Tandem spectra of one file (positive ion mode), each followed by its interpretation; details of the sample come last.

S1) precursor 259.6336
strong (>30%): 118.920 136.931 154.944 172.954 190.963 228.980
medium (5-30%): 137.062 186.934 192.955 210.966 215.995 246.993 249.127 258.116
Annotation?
Likely inorganic or metal-containing ion. Estimated probability 0.80. Retention time: 445 s.

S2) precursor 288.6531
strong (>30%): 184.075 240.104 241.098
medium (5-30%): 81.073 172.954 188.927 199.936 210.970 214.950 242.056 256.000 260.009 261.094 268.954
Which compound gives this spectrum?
Unknown. Retention time: 417 s.

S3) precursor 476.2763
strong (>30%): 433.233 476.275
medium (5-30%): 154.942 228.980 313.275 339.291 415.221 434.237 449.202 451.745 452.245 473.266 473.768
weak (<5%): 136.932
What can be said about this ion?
Composition C21H44NNaO7P+; not identified further. This scan alone may not settle the call. Retention time: 431 s.

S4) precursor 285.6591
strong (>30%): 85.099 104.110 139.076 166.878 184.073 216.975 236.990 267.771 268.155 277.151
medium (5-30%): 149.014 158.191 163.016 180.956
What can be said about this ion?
Not annotated. Retention time: 438 s.

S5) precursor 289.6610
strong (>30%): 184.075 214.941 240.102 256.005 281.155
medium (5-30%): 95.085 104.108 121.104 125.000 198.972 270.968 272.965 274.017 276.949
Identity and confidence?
No annotation. Retention time: 448 s.

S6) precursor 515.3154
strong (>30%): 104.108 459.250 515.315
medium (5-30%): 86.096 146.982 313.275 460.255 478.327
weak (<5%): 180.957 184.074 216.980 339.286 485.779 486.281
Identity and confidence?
Low-mass fragments fit 104.108 C5H14NO+, 86.096 C5H12N+. Retention time: 437 s.

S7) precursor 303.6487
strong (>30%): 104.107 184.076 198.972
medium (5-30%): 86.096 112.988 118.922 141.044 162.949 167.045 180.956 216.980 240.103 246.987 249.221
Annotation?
Low-mass fragments fit 86.096 C5H12N+. Retention time: 419 s.

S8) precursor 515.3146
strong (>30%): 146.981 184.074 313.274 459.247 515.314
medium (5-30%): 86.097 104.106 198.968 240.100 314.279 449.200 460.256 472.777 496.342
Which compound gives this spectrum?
Low-mass fragments fit 86.097 C5H12N+. Retention time: 426 s.

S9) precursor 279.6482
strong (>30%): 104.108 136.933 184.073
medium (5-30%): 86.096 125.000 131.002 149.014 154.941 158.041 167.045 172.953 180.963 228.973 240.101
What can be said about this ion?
No confident match or formula. Retention time: 418 s.

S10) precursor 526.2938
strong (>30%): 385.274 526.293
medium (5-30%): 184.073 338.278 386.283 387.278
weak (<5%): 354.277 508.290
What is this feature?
Composition C27H45NO7P+; not identified further. Retention time: 409 s.

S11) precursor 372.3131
strong (>30%): 85.028 [C4H5O2+] 372.312 [C21H42NO4+ precursor]
medium (5-30%): 144.102 [C7H14NO2+] 171.051 184.085 191.014 205.018 211.211 313.228 327.651
weak (<5%): 143.003 210.954 326.167 329.883
Identity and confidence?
Composition C21H42NO4+; not identified further. This scan alone may not settle the call. Estimated probability 0.97. Retention time: 406 s.

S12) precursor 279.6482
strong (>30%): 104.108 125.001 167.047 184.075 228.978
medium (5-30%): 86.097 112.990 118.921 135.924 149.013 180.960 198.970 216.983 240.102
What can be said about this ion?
No annotation. Retention time: 417 s.

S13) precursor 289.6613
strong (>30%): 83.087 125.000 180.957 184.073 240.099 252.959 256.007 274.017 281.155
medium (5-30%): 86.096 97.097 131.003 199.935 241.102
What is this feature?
Low-mass fragments fit 86.096 C5H12N+. Retention time: 450 s.

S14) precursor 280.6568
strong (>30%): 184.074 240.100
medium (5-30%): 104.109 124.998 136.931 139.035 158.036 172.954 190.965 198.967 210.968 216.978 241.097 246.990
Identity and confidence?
Likely inorganic or metal-containing ion. This scan alone may not settle the call. Estimated probability 0.57. Retention time: 440 s.

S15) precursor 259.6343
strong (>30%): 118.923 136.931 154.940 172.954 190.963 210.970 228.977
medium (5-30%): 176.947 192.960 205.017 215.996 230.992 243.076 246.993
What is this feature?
Likely inorganic or metal-containing ion. Estimated probability 0.80. Retention time: 443 s.

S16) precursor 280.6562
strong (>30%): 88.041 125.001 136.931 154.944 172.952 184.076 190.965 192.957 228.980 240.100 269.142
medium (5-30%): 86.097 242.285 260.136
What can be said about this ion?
Likely inorganic or metal-containing ion. This scan alone may not settle the call. Estimated probability 0.78. Retention time: 442 s.

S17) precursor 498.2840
strong (>30%): 184.075 [C5H15NO4P+] 313.273 496.340
medium (5-30%): 88.041 104.107 [C5H14NO+] 106.049 125.001 [C2H6O4P+] 185.077 314.282 326.272 [C19H36NO3+] 393.243 [C19H38O6P+] 480.269 498.284 [C22H45NO9P+ precursor]
weak (<5%): 155.009
What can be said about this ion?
A weak lead: LPS 16:0, C22H44NO9P, [M+H]+. This scan alone may not settle the call. Estimated probability 0.61. Retention time: 430 s.

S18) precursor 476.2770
strong (>30%): 433.235 [C19H39NaO7P+ (loss of C2H5N)] 476.276
medium (5-30%): 195.002 228.978 308.945 313.274 [C19H37O3+] 415.224 [C19H37NaO6P+ (loss of C2H7NO)] 434.238 435.241 449.201 451.744 452.252 467.209 473.771
Which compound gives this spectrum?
Likely the lipid LPE 16:0 (C21H44NO7P, [M+Na]+). Estimated probability 0.78. Retention time: 429 s.

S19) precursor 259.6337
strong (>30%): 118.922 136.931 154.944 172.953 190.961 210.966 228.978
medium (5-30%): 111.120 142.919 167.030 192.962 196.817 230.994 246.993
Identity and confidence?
Likely inorganic or metal-containing ion. Estimated probability 0.80. Retention time: 446 s.

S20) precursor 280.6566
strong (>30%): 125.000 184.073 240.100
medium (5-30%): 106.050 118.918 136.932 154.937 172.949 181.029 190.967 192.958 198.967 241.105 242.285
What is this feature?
Likely inorganic or metal-containing ion. This scan alone may not settle the call. Estimated probability 0.73. Retention time: 439 s.

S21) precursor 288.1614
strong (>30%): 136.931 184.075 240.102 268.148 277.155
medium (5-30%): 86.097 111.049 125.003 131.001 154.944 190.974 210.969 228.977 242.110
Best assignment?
Low-mass fragments fit 86.097 C5H12N+. Retention time: 426 s.

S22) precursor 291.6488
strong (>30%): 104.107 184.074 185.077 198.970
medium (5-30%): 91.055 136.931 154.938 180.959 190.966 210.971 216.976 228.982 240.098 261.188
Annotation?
Low-mass fragments fit 91.055 C7H7+. Retention time: 419 s.

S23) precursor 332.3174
strong (>30%): 332.318 [C19H42NO3+ precursor]
medium (5-30%): 284.297 [C18H38NO+ (loss of CH4O2)]
weak (<5%): 118.088 122.066 149.059 285.300 314.307 [C19H40NO2+ (loss of H2O)] 321.728 330.127 330.301
Identity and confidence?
Best ion formula, uncertain: C19H42NO3+. This scan alone may not settle the call. Estimated probability 0.90. Retention time: 411 s.

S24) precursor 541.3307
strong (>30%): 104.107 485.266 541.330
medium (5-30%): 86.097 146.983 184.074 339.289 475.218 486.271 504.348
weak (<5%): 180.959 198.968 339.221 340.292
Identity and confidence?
Low-mass fragments fit 104.107 C5H14NO+, 86.097 C5H12N+. Retention time: 449 s.

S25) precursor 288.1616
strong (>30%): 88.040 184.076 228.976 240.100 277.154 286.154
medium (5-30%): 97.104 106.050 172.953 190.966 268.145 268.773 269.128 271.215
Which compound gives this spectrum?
Low-mass fragments fit 106.050 C3H8NO3+, 88.040 C3H6NO2+. Retention time: 427 s.

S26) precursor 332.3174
strong (>30%): 284.296 [C18H38NO+ (loss of CH4O2)] 332.318 [C19H42NO3+ precursor]
medium (5-30%): 285.302
weak (<5%): 88.081 104.066 118.085 122.083 131.002 134.076 233.009 275.967 280.982 293.089 307.123
What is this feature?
Best ion formula, uncertain: C19H42NO3+. This scan alone may not settle the call. Estimated probability 0.89. Retention time: 408 s.

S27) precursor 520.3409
strong (>30%): 184.074 [C5H15NO4P+] 520.339 [C26H51NO7P+ precursor]
weak (<5%): 125.000 [C2H6O4P+] 185.079
Which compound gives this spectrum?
Likely formula C26H50NO7P ([M+H]+, ion C26H51NO7P+). Likely class: Glycerophospholipids. Estimated probability 0.96. Retention time: 407 s.

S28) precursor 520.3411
strong (>30%): 184.074 [C5H15NO4P+] 520.341 [C26H51NO7P+ precursor]
weak (<5%): 125.000 [C2H6O4P+] 185.076
Identity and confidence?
Likely the lipid LPC 18:2 (C26H50NO7P, [M+H]+). Estimated probability 0.84. Retention time: 408 s.

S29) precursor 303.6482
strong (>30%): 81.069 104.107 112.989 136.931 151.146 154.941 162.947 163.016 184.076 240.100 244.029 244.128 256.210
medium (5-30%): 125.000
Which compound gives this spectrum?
Unknown. Retention time: 420 s.

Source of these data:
Species: Mus musculus
Acquired on: Bruker impact HD (Q-TOF)
Study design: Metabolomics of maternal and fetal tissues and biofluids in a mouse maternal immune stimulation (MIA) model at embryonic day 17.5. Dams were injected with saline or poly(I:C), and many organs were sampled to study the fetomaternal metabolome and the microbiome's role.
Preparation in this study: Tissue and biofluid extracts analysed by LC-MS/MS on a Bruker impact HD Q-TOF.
Time: embryonic day 17.5
Treatment: saline (vehicle control)
Material: fetal intestine
Study: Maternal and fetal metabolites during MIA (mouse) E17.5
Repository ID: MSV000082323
